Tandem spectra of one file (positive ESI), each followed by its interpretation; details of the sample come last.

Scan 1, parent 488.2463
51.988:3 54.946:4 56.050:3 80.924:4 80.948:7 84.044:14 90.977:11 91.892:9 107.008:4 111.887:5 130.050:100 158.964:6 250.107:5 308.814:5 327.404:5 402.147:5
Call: By mass alone: 130.050 C5H8NO3+, 84.044 C4H6NO+. No confident formula. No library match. It comes off at 338 s.

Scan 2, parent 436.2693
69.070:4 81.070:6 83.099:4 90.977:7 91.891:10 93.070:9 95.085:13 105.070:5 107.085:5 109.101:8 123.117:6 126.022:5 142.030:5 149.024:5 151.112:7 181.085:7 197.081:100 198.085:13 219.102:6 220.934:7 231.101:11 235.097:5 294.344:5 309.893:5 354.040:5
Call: Ion C24H38NO6+, likely [M+NH4]+ of C24H34O6; structure open. It comes off at 341 s.
Fragment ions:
69.070: C5H9+
81.070: C6H9+
93.070: C7H9+
95.085: C7H11+
105.070: C8H9+
107.085: C8H11+
109.101: C8H13+
123.117: C9H15+
149.024: C8H5O3+
151.112: C10H15O+
181.085: C10H13O3+
197.081: C10H13O4+
219.102: C13H15O3+
231.101: C14H15O3+
235.097: C13H15O4+

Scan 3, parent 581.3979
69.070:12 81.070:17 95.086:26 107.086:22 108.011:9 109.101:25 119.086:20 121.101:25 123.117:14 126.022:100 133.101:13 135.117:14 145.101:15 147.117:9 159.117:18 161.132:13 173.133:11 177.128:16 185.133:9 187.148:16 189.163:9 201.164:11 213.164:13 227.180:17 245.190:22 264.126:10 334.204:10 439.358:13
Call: Tentative composition C32H57N2O5S+. It comes off at 353 s.
Fragment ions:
69.070: C5H9+
81.070: C6H9+
95.086: C7H11+
107.086: C8H11+
108.011: C2H6NO2S+
109.101: C8H13+
119.086: C9H11+
121.101: C9H13+
123.117: C9H15+
126.022: C2H8NO3S+
133.101: C10H13+
135.117: C10H15+
145.101: C11H13+
147.117: C11H15+
159.117: C12H15+
161.132: C12H17+
173.133: C13H17+
177.128: C12H17O+
185.133: C14H17+
187.148: C14H19+
189.163: C14H21+
201.164: C15H21+
213.164: C16H21+
227.180: C17H23+
245.190: C17H25O+
264.126: C11H22NO4S+
334.204: C16H32NO4S+
439.358: C30H47O2+ loss of C2H10N2O3S

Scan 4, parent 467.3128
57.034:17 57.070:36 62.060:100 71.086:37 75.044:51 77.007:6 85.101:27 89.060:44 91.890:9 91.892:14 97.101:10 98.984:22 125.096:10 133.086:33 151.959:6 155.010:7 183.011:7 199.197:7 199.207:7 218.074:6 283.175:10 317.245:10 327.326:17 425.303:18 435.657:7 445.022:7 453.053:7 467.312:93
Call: Tentative composition C28H44NaO4+. This ion alone may not settle the call. It comes off at 353 s.
Fragment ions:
57.034: C3H5O+
57.070: C4H9+
71.086: C5H11+
75.044: C3H7O2+
85.101: C6H13+
97.101: C7H13+
125.096: C8H13O+
199.207: C13H27O+
317.245: C19H34NaO2+ loss of C9H10O2
425.303: C26H42NaO3+ loss of C2H2O
467.312: C28H44NaO4+ precursor

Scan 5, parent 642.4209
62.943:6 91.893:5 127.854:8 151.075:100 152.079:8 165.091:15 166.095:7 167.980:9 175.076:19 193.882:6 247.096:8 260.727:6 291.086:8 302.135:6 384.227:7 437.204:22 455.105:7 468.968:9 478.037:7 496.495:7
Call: Ion C34H60NO10+, likely [M+NH4]+ of C34H56O10; structure open. Likely class: Prenol lipids. This scan alone may not settle the call. It comes off at 315 s.
Fragment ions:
151.075: C9H11O2+
165.091: C10H13O2+
175.076: C11H11O2+
247.096: C14H15O4+
291.086: C15H15O6+

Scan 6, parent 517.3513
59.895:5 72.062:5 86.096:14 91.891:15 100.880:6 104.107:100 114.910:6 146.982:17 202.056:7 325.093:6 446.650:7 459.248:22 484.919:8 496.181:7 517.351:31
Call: By mass alone: 104.107 C5H14NO+, 86.096 C5H12N+. No confident formula. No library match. It comes off at 345 s.

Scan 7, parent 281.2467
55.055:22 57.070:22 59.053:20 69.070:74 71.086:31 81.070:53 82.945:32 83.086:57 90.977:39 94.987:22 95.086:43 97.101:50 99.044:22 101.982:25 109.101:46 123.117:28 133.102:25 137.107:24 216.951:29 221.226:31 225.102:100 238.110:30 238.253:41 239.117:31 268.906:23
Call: Tentative composition C18H33O2+. It comes off at 339 s.
Fragment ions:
55.055: C4H7+
57.070: C4H9+
69.070: C5H9+
71.086: C5H11+
81.070: C6H9+
83.086: C6H11+ loss of C12H22O2
95.086: C7H11+ loss of C11H22O2
97.101: C7H13+ loss of C11H20O2
99.044: C5H7O2+ loss of C13H26
109.101: C8H13+ loss of C10H20O2
123.117: C9H15+ loss of C9H18O2
133.102: C10H13+ loss of C8H20O2
221.226: C16H29+ loss of C2H4O2

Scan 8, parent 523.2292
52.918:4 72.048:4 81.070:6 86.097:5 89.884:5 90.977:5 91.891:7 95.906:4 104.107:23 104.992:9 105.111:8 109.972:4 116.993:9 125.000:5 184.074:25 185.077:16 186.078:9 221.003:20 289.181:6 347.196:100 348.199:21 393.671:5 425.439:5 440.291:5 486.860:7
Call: By mass alone: 104.107 C5H14NO+, 86.097 C5H12N+, 81.070 C6H9+. No confident formula. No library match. It comes off at 308 s.

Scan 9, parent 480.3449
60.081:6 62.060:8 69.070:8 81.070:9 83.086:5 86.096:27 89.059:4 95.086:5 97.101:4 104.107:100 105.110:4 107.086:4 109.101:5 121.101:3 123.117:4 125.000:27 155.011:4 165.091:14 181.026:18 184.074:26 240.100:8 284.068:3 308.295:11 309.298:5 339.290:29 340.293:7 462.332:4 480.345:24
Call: Ion C24H51NO6P+, likely [M+H]+ of C24H50NO6P; structure open. Likely class: Glycerophospholipids. It comes off at 328 s.
Fragment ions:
60.081: C3H10N+
62.060: C2H8NO+
69.070: C5H9+
81.070: C6H9+
83.086: C6H11+
86.096: C5H12N+
95.086: C7H11+
97.101: C7H13+
104.107: C5H14NO+
107.086: C8H11+
109.101: C8H13+
123.117: C9H15+
125.000: C2H6O4P+
165.091: C10H13O2+
181.026: C5H10O5P+
184.074: C5H15NO4P+
240.100: C8H19NO5P+
308.295: C20H38NO+ loss of C4H13O5P
339.290: C21H39O3+ loss of C3H12NO3P
480.345: C24H51NO6P+ precursor

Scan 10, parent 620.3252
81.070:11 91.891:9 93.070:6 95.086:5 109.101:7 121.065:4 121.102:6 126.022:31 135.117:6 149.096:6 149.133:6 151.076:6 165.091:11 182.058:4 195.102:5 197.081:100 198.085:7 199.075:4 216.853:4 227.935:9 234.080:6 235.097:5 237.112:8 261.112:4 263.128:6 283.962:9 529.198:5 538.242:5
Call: By mass alone: 149.133 C11H17+, 149.096 C10H13O+, 135.117 C10H15+, 121.102 C9H13+, 109.101 C8H13+, 95.086 C7H11+, 93.070 C7H9+, 81.070 C6H9+. No confident formula. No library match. It comes off at 352 s.

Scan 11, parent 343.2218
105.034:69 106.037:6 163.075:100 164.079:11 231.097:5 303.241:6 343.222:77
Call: Tentative formulas, best first: C17H31N2O5+, score 0.30. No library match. It comes off at 337 s.

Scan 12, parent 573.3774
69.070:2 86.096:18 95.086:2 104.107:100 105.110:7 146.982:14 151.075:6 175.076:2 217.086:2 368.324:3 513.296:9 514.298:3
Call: By mass alone: 104.107 C5H14NO+, 86.096 C5H12N+. No confident formula. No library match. It comes off at 354 s.

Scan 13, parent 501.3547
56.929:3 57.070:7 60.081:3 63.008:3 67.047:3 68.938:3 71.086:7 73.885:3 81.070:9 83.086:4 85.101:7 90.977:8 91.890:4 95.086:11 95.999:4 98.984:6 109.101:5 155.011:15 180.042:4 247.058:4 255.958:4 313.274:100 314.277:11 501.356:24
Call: By mass alone: 95.086 C7H11+, 85.101 C6H13+, 81.070 C6H9+, 71.086 C5H11+, 57.070 C4H9+. No confident formula. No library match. It comes off at 339 s.

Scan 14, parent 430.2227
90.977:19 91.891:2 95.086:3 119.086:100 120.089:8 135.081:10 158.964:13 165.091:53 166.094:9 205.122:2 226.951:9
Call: By mass alone: 135.081 C9H11O+, 119.086 C9H11+. No confident formula. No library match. It comes off at 310 s.

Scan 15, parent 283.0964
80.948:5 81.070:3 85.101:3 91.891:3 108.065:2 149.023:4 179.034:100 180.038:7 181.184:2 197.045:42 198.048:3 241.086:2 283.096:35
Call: Ion C17H15O4+, likely [M+H]+ of C17H14O4; structure open. It comes off at 315 s.
Fragment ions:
149.023: C8H5O3+ loss of C9H10O
179.034: C9H7O4+ loss of C8H8
283.096: C17H15O4+ precursor

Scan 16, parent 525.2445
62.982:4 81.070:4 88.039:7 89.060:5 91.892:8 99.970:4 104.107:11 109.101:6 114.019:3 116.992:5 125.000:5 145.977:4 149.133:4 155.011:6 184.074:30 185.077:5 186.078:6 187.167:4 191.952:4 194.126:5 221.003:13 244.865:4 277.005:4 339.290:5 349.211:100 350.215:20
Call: Precursor loses C6H8O6 to 349.211. By mass alone: 109.101 C8H13+, 104.107 C5H14NO+, 88.039 C3H6NO2+. No confident formula. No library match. It comes off at 329 s.

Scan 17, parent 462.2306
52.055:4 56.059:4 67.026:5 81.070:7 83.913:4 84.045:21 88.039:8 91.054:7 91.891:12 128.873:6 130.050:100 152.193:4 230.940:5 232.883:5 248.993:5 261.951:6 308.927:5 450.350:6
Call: Tentative composition C25H36NO5S+. It comes off at 317 s.
Fragment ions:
81.070: C6H9+
84.045: C4H6NO+
88.039: C3H6NO2+
91.054: C7H7+
130.050: C5H8NO3+

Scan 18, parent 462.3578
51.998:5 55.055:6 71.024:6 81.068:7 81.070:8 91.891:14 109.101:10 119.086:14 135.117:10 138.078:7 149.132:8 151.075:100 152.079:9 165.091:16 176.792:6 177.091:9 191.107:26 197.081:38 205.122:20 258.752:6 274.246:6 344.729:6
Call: Tentative composition C28H48NO4+. It comes off at 353 s.
Fragment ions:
55.055: C4H7+
81.070: C6H9+
109.101: C8H13+
119.086: C9H11+
135.117: C10H15+
149.132: C11H17+
151.075: C9H11O2+
165.091: C10H13O2+
177.091: C11H13O2+
191.107: C12H15O2+
197.081: C10H13O4+
205.122: C13H17O2+

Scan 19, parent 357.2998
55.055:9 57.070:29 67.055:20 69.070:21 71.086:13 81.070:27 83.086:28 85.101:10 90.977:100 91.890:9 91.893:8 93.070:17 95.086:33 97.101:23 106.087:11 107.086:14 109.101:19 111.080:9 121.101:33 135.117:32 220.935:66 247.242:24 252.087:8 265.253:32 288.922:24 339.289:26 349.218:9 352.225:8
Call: Ion formula C21H41O4+; adduct and structure open. Likely class: Glycerolipids. It comes off at 333 s.
Fragment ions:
55.055: C4H7+
57.070: C4H9+
67.055: C5H7+
69.070: C5H9+
71.086: C5H11+
81.070: C6H9+
83.086: C6H11+
85.101: C6H13+
93.070: C7H9+
95.086: C7H11+
97.101: C7H13+
107.086: C8H11+
109.101: C8H13+
111.080: C7H11O+
121.101: C9H13+
135.117: C10H15+
247.242: C18H31+ loss of C3H10O4
265.253: C18H33O+ loss of C3H8O3
339.289: C21H39O3+ loss of H2O

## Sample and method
Organism: Mus sp.
Mass spectrometer: Q Exactive
Preparation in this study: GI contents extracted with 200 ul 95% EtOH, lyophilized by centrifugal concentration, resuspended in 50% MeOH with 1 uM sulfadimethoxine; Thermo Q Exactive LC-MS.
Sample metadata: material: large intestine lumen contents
Title: Mice GI lumen contents
Tags: Metabolomics, Mice, Mice GI contents
